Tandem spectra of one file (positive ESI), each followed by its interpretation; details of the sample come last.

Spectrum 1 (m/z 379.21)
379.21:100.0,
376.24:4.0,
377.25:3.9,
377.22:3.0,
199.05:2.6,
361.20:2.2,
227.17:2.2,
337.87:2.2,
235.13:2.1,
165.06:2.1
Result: Ion formula probably C23H32NaOS+. This ion alone may not settle the call. Retention 5.6 min.

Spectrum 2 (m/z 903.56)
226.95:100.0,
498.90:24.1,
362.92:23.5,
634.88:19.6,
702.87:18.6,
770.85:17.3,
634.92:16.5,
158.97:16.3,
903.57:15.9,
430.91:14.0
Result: Ion formula probably C55H75N4O7+. This scan alone may not settle the call. Retention 11.3 min.

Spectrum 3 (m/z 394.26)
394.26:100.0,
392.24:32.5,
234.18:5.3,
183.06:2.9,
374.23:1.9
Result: Ion formula probably C20H37NNaO5+. This ion alone may not settle the call. Retention 3.6 min.

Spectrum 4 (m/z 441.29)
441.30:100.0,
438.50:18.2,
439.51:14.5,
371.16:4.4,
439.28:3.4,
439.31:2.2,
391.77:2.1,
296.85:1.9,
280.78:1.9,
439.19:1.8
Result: Ion formula probably C26H42NaO4+. This scan alone may not settle the call. Retention 11.3 min.

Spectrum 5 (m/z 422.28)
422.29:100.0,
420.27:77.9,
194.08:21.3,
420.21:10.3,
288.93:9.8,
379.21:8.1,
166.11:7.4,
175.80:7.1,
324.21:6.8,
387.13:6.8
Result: Ion formula probably C22H41NNaO5+. This ion alone may not settle the call. Retention 5.5 min.

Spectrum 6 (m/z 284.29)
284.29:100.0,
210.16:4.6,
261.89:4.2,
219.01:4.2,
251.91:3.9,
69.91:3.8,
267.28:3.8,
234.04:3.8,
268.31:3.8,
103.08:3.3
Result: Ion formula probably C18H38NO+. This scan alone may not settle the call. Retention 10.6 min.

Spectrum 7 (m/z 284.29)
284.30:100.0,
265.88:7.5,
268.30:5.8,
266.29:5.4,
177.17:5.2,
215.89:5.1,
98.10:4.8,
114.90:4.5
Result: Ion formula probably C18H38NO+. Retention 10.4 min.

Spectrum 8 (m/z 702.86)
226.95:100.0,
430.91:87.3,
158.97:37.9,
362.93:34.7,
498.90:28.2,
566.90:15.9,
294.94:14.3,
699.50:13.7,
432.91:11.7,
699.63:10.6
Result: Likely salt cluster ion: C10H6O16F6Na9+. This scan alone may not settle the call. Retention 12.0 min.

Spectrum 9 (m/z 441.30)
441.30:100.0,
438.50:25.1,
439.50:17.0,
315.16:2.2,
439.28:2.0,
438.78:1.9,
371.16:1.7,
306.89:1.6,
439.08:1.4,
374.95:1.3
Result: Ion formula probably C26H42NaO4+. Retention 10.8 min.

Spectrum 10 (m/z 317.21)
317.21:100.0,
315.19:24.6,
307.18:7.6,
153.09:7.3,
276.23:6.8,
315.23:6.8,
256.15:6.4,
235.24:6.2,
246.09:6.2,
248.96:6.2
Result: Ion formula probably C18H30NaO3+. This ion alone may not settle the call. Retention 6.1 min.

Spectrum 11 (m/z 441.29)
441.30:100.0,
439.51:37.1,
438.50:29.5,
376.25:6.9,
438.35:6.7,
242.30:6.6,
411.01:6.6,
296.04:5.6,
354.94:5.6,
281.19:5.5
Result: Ion formula probably C26H42NaO4+. This scan alone may not settle the call. Retention 11.8 min.

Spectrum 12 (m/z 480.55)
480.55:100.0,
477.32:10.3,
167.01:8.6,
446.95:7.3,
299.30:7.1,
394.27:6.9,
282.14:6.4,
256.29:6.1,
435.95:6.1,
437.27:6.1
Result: Ion formula probably C33H70N+. This scan alone may not settle the call. Retention 10.3 min.

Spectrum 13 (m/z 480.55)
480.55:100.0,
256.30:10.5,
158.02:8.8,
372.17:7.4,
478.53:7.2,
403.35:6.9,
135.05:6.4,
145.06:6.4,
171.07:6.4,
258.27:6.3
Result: Ion formula probably C33H70N+. This scan alone may not settle the call. Retention 10.3 min.

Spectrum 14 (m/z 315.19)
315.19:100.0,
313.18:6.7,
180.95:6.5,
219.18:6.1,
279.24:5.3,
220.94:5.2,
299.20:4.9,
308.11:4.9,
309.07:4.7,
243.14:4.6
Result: Ion formula probably C18H28NaO3+. This ion alone may not settle the call. Retention 5.4 min.

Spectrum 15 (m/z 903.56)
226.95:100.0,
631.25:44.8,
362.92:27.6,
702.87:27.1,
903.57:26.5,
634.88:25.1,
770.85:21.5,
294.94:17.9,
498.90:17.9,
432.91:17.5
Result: Ion formula probably C55H75N4O7+. This scan alone may not settle the call. Retention 12.2 min.

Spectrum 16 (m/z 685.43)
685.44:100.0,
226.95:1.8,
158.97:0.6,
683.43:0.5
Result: Ion formula C42H63NaO4P+; adduct and structure open. This ion alone may not settle the call. Retention 12.2 min.

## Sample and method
Species: Cyanobacteria
Instrument: maXis
Preparation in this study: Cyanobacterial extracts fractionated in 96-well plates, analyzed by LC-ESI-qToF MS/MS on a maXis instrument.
Method: LC-ESI-qToF MS/MS, maXis
Title: Cyanobacteria
